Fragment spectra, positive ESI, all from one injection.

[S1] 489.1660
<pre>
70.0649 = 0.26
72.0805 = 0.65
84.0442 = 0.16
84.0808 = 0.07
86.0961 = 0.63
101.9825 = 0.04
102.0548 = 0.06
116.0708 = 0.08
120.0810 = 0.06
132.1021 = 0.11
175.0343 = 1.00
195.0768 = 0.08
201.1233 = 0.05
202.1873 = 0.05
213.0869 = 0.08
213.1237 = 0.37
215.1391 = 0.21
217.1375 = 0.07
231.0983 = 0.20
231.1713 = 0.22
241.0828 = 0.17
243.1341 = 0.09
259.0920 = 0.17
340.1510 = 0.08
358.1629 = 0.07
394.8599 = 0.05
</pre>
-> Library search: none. No formula scored well. By mass alone: 132.1021 C6H14NO2+, 120.0810 C8H10N+, 116.0708 C5H10NO2+, 102.0548 C4H8NO2+, 86.0961 C5H12N+, 84.0808 C5H10N+, 84.0442 C4H6NO+, 72.0805 C4H10N+, 70.0649 C4H8N+. Possible markers: 86.0961 (leucine or isoleucine immonium), 84.0442 (glutamate or glutamine fragment), 70.0649 (proline immonium). RT 3.4 min.

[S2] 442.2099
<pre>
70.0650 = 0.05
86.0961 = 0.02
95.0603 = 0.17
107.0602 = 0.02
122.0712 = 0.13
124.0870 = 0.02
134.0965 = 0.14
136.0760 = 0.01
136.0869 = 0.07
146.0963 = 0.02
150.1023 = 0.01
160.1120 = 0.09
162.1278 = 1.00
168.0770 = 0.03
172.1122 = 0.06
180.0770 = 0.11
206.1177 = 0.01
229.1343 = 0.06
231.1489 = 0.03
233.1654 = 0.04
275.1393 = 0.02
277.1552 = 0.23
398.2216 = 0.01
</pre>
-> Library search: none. No formula scored well. By mass alone: 172.1122 C12H14N+, 162.1278 C11H16N+, 160.1120 C11H14N+, 136.0869 C7H10N3+, 134.0965 C9H12N+, 122.0712 C6H8N3+, 95.0603 C5H7N2+. RT 3.4 min.

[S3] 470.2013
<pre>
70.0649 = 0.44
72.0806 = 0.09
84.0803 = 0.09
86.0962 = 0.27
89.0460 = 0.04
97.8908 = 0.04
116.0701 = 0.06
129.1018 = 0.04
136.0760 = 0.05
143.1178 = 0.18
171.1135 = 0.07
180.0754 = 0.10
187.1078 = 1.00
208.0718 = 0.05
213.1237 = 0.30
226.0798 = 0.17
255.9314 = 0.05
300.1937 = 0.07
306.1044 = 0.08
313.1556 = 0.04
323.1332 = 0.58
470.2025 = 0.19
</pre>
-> Ion C21H29N5NaO6+, likely [M+Na]+ of C21H29N5O6; structure open. A better scan would help confirm this. Confidence 0.92. RT 3.5 min.
Peaks:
- 470.2025: C21H29N5NaO6+ (precursor)
- 323.1332: C12H20N4NaO5+ (loss of C9H9NO)
- 300.1937: C17H27NNaO2+ (loss of C4H2N4O4)
- 226.0798: C7H13N3NaO4+
- 213.1237: C10H17N2O3+
- 208.0718: C9H10N3O3+
- 187.1078: C8H15N2O3+
- 143.1178: C7H15N2O+
- 136.0760: C8H10NO+
- 116.0701: C5H10NO2+
- 86.0962: C5H12N+
- 84.0803: C5H10N+
- 72.0806: C4H10N+
- 70.0649: C4H8N+
Candidates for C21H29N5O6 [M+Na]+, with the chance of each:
- CC(NC(=O)C(N)CC(N)=O)C(=O)N1CCCC1C(=O)NC(Cc1ccccc1)C(=O)O (in silico), p=15%
- NCC(=O)NC(CCC(N)=O)C(=O)N1CCCC1C(=O)NC(Cc1ccccc1)C(=O)O, p=5%
- none of these, p=80%

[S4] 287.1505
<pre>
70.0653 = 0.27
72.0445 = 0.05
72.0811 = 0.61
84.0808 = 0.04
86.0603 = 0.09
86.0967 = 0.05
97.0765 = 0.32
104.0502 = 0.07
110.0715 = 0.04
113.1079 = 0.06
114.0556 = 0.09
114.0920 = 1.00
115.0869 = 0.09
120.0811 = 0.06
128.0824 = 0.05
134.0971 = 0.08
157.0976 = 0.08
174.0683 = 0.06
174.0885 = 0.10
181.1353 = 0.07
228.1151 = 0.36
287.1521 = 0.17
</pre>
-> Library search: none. No formula scored well. By mass alone: 157.0976 C7H13N2O2+, 120.0811 C8H10N+, 115.0869 C5H11N2O+, 97.0765 C5H9N2+, 86.0603 C4H8NO+, 72.0811 C4H10N+, 72.0445 C3H6NO+, 70.0653 C4H8N+. Possible markers: 70.0653 (proline immonium). RT 3.5 min.

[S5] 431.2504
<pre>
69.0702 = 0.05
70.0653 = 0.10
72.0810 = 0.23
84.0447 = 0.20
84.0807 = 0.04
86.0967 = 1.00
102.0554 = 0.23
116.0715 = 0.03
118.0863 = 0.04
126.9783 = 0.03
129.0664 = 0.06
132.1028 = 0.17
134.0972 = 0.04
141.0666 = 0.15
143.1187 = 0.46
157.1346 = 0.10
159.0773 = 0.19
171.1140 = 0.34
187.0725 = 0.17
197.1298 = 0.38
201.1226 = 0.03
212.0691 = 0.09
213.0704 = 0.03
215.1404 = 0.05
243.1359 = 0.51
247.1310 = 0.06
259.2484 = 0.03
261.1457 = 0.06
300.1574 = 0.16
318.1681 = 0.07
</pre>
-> Ion C19H35N4O7+, likely [M+H]+ of C19H34N4O7; structure open. A better scan would help confirm this. Confidence 0.92. RT 3.5 min.
Peaks:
- 143.1187: C7H15N2O+
- 141.0666: C6H9N2O2+
- 134.0972: C9H12N+
- 129.0664: C5H9N2O2+
- 102.0554: C4H8NO2+
- 86.0967: C5H12N+
- 84.0447: C4H6NO+
- 72.0810: C4H10N+
- 70.0653: C4H8N+
- 69.0702: C5H9+

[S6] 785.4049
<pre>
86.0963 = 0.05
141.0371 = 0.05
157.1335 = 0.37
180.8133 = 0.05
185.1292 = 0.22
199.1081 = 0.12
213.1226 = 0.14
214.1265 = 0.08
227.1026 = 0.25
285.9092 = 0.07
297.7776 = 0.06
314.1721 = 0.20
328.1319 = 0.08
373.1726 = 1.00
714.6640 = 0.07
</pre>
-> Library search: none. No formula scored well. By mass alone: 157.1335 C8H17N2O+, 86.0963 C5H12N+. RT 3.5 min.

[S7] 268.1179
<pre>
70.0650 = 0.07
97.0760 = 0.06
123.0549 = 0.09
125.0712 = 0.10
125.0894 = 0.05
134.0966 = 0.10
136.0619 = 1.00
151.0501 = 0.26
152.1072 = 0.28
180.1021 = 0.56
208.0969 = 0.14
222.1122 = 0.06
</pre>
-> Ion formula probably C13H18NO5+. This ion alone may not settle the call. RT 3.6 min.

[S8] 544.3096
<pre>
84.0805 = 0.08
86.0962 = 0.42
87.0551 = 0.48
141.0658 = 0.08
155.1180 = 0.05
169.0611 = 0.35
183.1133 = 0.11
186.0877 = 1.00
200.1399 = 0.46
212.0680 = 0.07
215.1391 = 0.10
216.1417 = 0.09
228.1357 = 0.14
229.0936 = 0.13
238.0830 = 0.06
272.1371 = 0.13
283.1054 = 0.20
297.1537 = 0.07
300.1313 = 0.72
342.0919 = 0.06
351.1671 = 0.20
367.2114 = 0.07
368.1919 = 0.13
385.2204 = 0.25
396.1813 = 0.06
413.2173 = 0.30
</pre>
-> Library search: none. No formula scored well. By mass alone: 169.0611 C7H9N2O3+, 141.0658 C6H9N2O2+, 87.0551 C3H7N2O+, 86.0962 C5H12N+, 84.0805 C5H10N+. Possible markers: 86.0962 (leucine or isoleucine immonium). RT 3.6 min.

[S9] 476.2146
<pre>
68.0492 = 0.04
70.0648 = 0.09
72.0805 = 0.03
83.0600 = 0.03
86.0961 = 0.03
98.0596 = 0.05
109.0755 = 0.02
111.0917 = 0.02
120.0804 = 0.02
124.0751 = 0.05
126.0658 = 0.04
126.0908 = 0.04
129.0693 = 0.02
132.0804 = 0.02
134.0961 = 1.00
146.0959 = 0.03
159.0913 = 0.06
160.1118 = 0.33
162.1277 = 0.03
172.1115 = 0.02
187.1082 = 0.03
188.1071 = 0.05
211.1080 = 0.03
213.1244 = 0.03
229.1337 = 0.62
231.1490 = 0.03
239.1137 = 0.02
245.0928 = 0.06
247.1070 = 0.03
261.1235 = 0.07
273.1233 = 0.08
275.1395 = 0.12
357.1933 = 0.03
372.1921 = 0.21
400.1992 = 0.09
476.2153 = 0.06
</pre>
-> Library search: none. Tentative formulas, best first: C22H30N5O7+ (score 0.16, explains 100%). By mass alone: 160.1118 C11H14N+, 159.0913 C10H11N2+, 134.0961 C9H12N+, 70.0648 C4H8N+. RT 3.6 min.

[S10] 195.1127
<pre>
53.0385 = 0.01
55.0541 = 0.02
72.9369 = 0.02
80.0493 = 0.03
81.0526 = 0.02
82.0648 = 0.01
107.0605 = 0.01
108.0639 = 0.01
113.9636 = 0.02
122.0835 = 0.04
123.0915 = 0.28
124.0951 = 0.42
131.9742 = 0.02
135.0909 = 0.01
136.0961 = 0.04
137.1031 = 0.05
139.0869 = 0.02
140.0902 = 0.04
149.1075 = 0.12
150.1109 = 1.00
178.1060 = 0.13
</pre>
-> Ion formula probably C10H15N2O2+. Some main peaks are unassigned, so the spectrum may be mixed. RT 3.6 min.

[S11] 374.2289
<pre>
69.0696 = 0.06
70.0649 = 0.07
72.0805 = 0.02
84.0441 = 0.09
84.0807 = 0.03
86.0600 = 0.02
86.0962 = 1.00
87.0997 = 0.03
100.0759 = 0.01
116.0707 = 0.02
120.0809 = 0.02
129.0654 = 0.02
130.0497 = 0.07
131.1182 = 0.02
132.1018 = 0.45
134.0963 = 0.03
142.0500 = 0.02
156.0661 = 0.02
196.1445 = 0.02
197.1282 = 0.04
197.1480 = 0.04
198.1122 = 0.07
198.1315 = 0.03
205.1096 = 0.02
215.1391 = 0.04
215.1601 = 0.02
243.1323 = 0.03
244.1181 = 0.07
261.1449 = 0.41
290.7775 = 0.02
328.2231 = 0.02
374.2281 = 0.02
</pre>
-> Ion C17H32N3O6+, likely [M+H]+ of C17H31N3O6; structure open. Confidence 0.98. RT 3.7 min.
Peaks:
- 374.2281: C17H32N3O6+ (precursor)
- 261.1449: C11H21N2O5+ (loss of C6H11NO)
- 244.1181: C11H18NO5+ (loss of C6H14N2O)
- 198.1122: C10H16NO3+ (loss of C7H16N2O3)
- 132.1018: C6H14NO2+
- 130.0497: C5H8NO3+
- 86.0962: C5H12N+
- 84.0441: C4H6NO+
- 70.0649: C4H8N+
- 69.0696: C5H9+
Candidates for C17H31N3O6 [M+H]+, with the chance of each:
- CC(C)CC(N)C(=O)NC(CCC(=O)NC(CC(C)C)C(=O)O)C(=O)O (in silico), p=9%
- CCC(C)C(N)C(=O)NC(CCC(=O)NC(CC(C)C)C(=O)O)C(=O)O (in silico), p=3%
- none of these, p=88%

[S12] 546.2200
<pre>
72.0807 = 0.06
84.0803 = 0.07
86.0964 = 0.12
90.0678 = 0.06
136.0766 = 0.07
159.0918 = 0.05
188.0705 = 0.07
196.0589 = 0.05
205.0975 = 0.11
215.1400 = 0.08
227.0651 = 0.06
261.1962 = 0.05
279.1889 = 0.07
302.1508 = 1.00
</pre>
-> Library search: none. No formula scored well. By mass alone: 86.0964 C5H12N+, 84.0803 C5H10N+, 72.0807 C4H10N+. RT 3.8 min.

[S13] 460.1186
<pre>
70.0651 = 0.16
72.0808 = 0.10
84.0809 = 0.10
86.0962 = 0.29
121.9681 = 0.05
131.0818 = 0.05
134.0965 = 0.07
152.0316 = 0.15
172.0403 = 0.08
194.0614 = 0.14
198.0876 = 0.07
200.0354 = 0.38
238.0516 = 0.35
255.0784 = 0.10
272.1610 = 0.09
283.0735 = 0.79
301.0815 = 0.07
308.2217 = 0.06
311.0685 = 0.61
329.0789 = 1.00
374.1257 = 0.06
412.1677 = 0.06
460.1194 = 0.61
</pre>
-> Ion formula probably C16H27N3NaO7S2+. Confidence 0.51. RT 3.8 min.
Peaks:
- 460.1194: C16H27N3NaO7S2+ (precursor)
- 374.1257: C16H24NO7S+ (loss of H3N2NaS)
- 329.0789: C13H17N2O6S+ (loss of C3H10NNaOS)
- 311.0685: C13H15N2O5S+ (loss of C3H12NNaO2S)
- 301.0815: C10H18N2NaO5S+ (loss of C6H9NO2S)
- 283.0735: C12H15N2O4S+ (loss of C4H12NNaO3S)
- 200.0354: C6H11NNaO3S+
- 198.0876: C8H12N3O3+
- 194.0614: C8H13NNaOS+
- 172.0403: C5H11NNaO2S+
- 134.0965: C9H12N+
- 131.0818: C5H11N2O2+
- 86.0962: C5H12N+
- 84.0809: C5H10N+
- 72.0808: C4H10N+
- 70.0651: C4H8N+

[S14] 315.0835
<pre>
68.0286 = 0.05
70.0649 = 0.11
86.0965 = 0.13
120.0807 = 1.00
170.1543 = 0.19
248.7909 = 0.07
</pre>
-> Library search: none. Tentative formulas, best first: C13H19N2O3S2+ (score 0.22, explains 65%). By mass alone: 120.0807 C8H10N+, 86.0965 C5H12N+, 70.0649 C4H8N+. Possible markers: 120.0807 (phenylalanine immonium). RT 3.8 min.

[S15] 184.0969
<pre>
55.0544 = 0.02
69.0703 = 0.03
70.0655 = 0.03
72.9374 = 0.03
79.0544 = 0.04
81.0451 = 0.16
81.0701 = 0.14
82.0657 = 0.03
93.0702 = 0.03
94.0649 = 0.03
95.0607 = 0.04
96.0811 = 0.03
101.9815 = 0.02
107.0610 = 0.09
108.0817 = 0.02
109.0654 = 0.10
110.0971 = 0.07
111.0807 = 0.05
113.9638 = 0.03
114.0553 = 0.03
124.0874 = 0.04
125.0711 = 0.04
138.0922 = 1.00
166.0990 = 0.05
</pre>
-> Composition C9H14NO3+; not identified further. Possibly formed in the source. RT 3.8 min.

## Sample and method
Organism or sample type: Amycolatopsis japonicum
MS platform: Orbitrap ID-X
Preparation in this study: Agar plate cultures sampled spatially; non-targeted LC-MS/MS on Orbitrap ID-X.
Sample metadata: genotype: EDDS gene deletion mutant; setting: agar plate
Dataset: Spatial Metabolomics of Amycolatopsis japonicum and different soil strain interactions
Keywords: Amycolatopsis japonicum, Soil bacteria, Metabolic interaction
